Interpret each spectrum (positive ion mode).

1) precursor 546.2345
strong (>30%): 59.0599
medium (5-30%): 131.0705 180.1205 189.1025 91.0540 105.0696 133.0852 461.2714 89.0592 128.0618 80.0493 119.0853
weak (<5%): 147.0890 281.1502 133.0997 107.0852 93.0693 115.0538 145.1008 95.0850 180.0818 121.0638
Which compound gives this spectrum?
By mass alone: 131.0705 C6H11O3+, 119.0853 C9H11+, 105.0696 C8H9+, 91.0540 C7H7+, 80.0493 C5H6N+. RT = 8.8 min

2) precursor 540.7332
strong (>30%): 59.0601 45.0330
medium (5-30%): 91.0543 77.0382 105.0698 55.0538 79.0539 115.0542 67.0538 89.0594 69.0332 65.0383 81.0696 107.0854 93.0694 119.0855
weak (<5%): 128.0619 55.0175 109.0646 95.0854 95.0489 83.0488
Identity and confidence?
By mass alone: 119.0855 C9H11+, 115.0542 C9H7+, 107.0854 C8H11+, 105.0698 C8H9+, 91.0543 C7H7+, 89.0594 C4H9O2+, 81.0696 C6H9+, 79.0539 C6H7+, 77.0382 C6H5+, 69.0332 C4H5O+, 65.0383 C5H5+, 59.0601 C2H7N2+, 55.0538 C4H7+. RT = 7.1 min

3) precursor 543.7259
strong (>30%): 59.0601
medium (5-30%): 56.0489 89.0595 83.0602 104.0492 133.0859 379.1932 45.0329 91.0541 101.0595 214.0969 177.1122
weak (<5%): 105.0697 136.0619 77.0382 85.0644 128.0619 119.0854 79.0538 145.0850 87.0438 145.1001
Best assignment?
By mass alone: 104.0492 C7H6N+, 101.0595 C5H9O2+, 91.0541 C7H7+, 89.0595 C4H9O2+, 83.0602 C4H7N2+, 59.0601 C2H7N2+. RT = 7.3 min

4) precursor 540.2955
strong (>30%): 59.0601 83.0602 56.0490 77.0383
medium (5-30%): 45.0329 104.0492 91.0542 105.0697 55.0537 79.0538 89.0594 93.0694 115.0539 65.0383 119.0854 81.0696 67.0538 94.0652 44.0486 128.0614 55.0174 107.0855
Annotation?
By mass alone: 119.0854 C9H11+, 115.0539 C9H7+, 107.0855 C8H11+, 105.0697 C8H9+, 104.0492 C7H6N+, 94.0652 C6H8N+, 91.0542 C7H7+, 89.0594 C4H9O2+, 83.0602 C4H7N2+, 81.0696 C6H9+, 77.0383 C6H5+, 67.0538 C5H7+, 65.0383 C5H5+, 59.0601 C2H7N2+, 55.0174 C3H3O+. Possible markers: 91.0542 (benzyl or tropylium). RT = 7.5 min

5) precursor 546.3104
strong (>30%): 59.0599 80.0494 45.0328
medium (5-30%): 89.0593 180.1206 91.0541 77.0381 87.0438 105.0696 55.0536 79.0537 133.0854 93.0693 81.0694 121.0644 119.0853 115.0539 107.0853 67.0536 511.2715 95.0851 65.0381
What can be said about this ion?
By mass alone: 119.0853 C9H11+, 115.0539 C9H7+, 107.0853 C8H11+, 105.0696 C8H9+, 91.0541 C7H7+, 89.0593 C4H9O2+, 87.0438 C4H7O2+, 80.0494 C5H6N+. Possible markers: 91.0541 (benzyl or tropylium), 89.0593 (polyethylene glycol unit). RT = 8.7 min

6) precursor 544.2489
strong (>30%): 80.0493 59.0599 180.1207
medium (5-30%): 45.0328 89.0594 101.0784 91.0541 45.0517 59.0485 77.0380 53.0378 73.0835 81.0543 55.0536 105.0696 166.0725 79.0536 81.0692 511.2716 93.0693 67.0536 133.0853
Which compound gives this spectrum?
By mass alone: 166.0725 C6H8N5O+, 105.0696 C8H9+, 91.0541 C7H7+, 89.0594 C4H9O2+, 80.0493 C5H6N+. Possible markers: 89.0594 (polyethylene glycol unit). RT = 8.6 min

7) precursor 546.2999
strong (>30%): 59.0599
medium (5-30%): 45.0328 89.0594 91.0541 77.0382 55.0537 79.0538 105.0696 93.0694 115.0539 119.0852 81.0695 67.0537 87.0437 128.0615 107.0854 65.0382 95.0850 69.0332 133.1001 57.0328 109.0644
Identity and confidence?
By mass alone: 119.0852 C9H11+, 115.0539 C9H7+, 107.0854 C8H11+, 105.0696 C8H9+, 91.0541 C7H7+, 89.0594 C4H9O2+, 87.0437 C4H7O2+, 81.0695 C6H9+, 69.0332 C4H5O+, 65.0382 C5H5+. Possible markers: 91.0541 (benzyl or tropylium), 89.0594 (polyethylene glycol unit). RT = 7.9 min

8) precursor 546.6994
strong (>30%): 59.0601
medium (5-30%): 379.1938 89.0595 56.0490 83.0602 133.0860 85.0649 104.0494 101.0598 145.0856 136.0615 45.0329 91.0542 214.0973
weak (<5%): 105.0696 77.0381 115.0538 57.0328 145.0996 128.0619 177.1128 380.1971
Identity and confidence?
By mass alone: 145.0856 C7H13O3+, 136.0615 C5H6N5+, 104.0494 C7H6N+, 101.0598 C5H9O2+, 91.0542 C7H7+, 89.0595 C4H9O2+, 85.0649 C5H9O+, 83.0602 C4H7N2+, 59.0601 C2H7N2+. Possible markers: 89.0595 (polyethylene glycol unit). RT = 7.4 min

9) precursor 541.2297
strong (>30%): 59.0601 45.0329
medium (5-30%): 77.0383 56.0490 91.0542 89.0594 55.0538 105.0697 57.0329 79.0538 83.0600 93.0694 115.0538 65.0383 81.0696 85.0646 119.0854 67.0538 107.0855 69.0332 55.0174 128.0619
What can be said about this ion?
By mass alone: 119.0854 C9H11+, 107.0855 C8H11+, 105.0697 C8H9+, 91.0542 C7H7+, 89.0594 C4H9O2+, 85.0646 C5H9O+, 81.0696 C6H9+, 77.0383 C6H5+, 69.0332 C4H5O+, 67.0538 C5H7+, 65.0383 C5H5+, 59.0601 C2H7N2+, 55.0174 C3H3O+. RT = 7.4 min

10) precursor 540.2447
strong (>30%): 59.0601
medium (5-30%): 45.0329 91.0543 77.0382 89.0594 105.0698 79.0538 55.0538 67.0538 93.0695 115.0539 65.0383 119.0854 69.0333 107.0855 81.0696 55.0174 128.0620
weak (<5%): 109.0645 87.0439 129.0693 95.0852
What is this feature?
Ranked ion formulas (unconfirmed): C27H34N5O7+ (84% of fragment height). By mass alone: 119.0854 C9H11+, 115.0539 C9H7+, 107.0855 C8H11+, 105.0698 C8H9+, 93.0695 C7H9+, 91.0543 C7H7+, 89.0594 C4H9O2+, 81.0696 C6H9+, 77.0382 C6H5+, 69.0333 C4H5O+, 67.0538 C5H7+, 65.0383 C5H5+, 59.0601 C2H7N2+, 55.0174 C3H3O+. RT = 7.3 min

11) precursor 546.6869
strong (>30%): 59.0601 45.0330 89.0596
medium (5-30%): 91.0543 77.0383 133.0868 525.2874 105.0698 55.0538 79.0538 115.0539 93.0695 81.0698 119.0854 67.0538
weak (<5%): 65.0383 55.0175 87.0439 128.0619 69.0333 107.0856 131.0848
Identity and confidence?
By mass alone: 119.0854 C9H11+, 115.0539 C9H7+, 105.0698 C8H9+, 93.0695 C7H9+, 91.0543 C7H7+, 89.0596 C4H9O2+, 81.0698 C6H9+, 79.0538 C6H7+, 77.0383 C6H5+, 67.0538 C5H7+, 59.0601 C2H7N2+, 55.0538 C4H7+. Possible markers: 89.0596 (polyethylene glycol unit). RT = 7.1 min

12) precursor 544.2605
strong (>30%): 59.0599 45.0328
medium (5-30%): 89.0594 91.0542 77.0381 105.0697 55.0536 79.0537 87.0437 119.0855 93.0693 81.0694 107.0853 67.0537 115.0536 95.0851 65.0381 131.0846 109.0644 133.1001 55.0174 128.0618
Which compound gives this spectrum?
By mass alone: 119.0855 C9H11+, 109.0644 C7H9O+, 107.0853 C8H11+, 105.0697 C8H9+, 91.0542 C7H7+, 89.0594 C4H9O2+, 87.0437 C4H7O2+, 55.0174 C3H3O+. Possible markers: 91.0542 (benzyl or tropylium), 89.0594 (polyethylene glycol unit). RT = 8.2 min

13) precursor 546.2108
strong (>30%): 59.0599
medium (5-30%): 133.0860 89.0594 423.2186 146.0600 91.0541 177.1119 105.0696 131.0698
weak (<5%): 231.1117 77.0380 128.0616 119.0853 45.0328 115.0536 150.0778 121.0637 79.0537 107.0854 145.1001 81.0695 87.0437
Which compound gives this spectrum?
By mass alone: 105.0696 C8H9+, 91.0541 C7H7+, 89.0594 C4H9O2+, 59.0599 C2H7N2+. RT = 7.9 min

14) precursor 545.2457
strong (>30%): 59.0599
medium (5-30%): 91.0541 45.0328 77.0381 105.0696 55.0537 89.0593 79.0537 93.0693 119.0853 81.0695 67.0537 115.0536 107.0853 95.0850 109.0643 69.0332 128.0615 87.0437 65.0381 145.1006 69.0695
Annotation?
By mass alone: 119.0853 C9H11+, 107.0853 C8H11+, 105.0696 C8H9+, 91.0541 C7H7+, 87.0437 C4H7O2+, 69.0332 C4H5O+. Possible markers: 91.0541 (benzyl or tropylium). RT = 8.2 min

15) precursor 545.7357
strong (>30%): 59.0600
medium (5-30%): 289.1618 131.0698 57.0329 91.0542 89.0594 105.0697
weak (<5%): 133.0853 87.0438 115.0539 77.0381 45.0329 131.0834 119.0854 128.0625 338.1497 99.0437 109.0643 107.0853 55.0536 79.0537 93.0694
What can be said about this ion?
By mass alone: 105.0697 C8H9+, 91.0542 C7H7+, 89.0594 C4H9O2+, 59.0600 C2H7N2+. RT = 7.8 min

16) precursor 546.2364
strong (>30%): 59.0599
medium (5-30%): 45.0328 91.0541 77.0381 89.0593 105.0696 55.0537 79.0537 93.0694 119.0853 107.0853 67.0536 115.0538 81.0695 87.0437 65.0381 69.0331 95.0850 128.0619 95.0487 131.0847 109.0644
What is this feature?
By mass alone: 119.0853 C9H11+, 107.0853 C8H11+, 105.0696 C8H9+, 91.0541 C7H7+, 87.0437 C4H7O2+, 81.0695 C6H9+, 69.0331 C4H5O+. Possible markers: 91.0541 (benzyl or tropylium). RT = 8.2 min

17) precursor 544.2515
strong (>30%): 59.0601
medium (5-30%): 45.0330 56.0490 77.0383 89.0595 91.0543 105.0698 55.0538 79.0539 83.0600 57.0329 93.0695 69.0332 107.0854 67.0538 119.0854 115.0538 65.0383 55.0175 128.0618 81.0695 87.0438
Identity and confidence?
By mass alone: 119.0854 C9H11+, 107.0854 C8H11+, 105.0698 C8H9+, 93.0695 C7H9+, 91.0543 C7H7+, 89.0595 C4H9O2+, 87.0438 C4H7O2+, 83.0600 C4H7N2+, 81.0695 C6H9+, 79.0539 C6H7+, 77.0383 C6H5+, 69.0332 C4H5O+, 65.0383 C5H5+, 59.0601 C2H7N2+, 55.0175 C3H3O+. Possible markers: 91.0543 (benzyl or tropylium), 89.0595 (polyethylene glycol unit). RT = 7.3 min

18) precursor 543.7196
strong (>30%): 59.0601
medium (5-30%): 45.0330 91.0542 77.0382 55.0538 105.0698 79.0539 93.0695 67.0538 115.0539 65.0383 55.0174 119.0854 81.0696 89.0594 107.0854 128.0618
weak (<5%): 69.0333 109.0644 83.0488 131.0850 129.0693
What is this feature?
By mass alone: 119.0854 C9H11+, 115.0539 C9H7+, 107.0854 C8H11+, 105.0698 C8H9+, 93.0695 C7H9+, 91.0542 C7H7+, 89.0594 C4H9O2+, 81.0696 C6H9+, 79.0539 C6H7+, 77.0382 C6H5+, 67.0538 C5H7+, 65.0383 C5H5+, 59.0601 C2H7N2+, 55.0538 C4H7+, 55.0174 C3H3O+. RT = 7.1 min

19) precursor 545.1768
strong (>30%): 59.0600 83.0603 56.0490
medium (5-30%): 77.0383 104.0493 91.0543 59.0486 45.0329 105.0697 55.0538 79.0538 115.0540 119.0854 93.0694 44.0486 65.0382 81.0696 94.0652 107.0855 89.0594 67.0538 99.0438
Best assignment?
By mass alone: 119.0854 C9H11+, 115.0540 C9H7+, 107.0855 C8H11+, 105.0697 C8H9+, 104.0493 C7H6N+, 99.0438 C5H7O2+, 94.0652 C6H8N+, 91.0543 C7H7+, 89.0594 C4H9O2+, 83.0603 C4H7N2+, 81.0696 C6H9+, 79.0538 C6H7+, 77.0383 C6H5+, 65.0382 C5H5+, 59.0600 C2H7N2+. Possible markers: 91.0543 (benzyl or tropylium). RT = 7.5 min

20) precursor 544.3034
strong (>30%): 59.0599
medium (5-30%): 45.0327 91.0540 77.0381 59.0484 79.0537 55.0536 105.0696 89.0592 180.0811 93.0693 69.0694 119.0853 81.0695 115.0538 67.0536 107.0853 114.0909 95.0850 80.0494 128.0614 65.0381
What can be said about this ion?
By mass alone: 119.0853 C9H11+, 107.0853 C8H11+, 105.0696 C8H9+, 91.0540 C7H7+, 80.0494 C5H6N+. Possible markers: 91.0540 (benzyl or tropylium). RT = 8.8 min

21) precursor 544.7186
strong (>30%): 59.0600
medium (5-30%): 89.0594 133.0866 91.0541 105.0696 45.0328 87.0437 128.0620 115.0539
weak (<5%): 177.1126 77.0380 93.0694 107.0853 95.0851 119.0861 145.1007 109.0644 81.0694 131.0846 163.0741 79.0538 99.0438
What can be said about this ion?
By mass alone: 115.0539 C9H7+, 105.0696 C8H9+, 91.0541 C7H7+, 89.0594 C4H9O2+, 87.0437 C4H7O2+, 59.0600 C2H7N2+. RT = 8.2 min

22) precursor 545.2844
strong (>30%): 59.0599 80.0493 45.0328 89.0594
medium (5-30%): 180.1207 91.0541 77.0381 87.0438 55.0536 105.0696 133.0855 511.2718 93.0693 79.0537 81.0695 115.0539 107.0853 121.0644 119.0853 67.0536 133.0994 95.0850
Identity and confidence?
By mass alone: 119.0853 C9H11+, 115.0539 C9H7+, 107.0853 C8H11+, 105.0696 C8H9+, 91.0541 C7H7+, 89.0594 C4H9O2+, 87.0438 C4H7O2+, 80.0493 C5H6N+. Possible markers: 91.0541 (benzyl or tropylium), 89.0594 (polyethylene glycol unit). RT = 8.7 min

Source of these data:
Species named by the depositors: Water
Method: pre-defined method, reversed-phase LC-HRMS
Material: river water passive sampler extract
MassIVE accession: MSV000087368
